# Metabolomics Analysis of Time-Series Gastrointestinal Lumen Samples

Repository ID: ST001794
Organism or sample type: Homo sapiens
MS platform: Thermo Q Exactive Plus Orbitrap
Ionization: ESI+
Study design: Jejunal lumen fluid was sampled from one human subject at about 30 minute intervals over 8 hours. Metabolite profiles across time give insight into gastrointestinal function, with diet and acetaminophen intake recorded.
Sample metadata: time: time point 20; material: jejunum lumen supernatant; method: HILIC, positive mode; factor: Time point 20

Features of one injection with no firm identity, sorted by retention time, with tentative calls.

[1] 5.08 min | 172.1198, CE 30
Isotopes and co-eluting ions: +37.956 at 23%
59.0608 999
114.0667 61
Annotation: Ion formula probably C6H14N5O+.

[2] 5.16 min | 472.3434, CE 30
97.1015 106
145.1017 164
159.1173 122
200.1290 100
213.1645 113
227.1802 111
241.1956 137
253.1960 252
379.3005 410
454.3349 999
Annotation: C29H46NO4+; most likely C29H49NO6 as [M+H-2H2O]+. No structure assigned. Class: Steroids and steroid derivatives. The spectrum may be mixed.

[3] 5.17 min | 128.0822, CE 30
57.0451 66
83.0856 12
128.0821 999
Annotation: C5H10N3O+; most likely C5H9N3O as [M+H]+. No structure assigned.
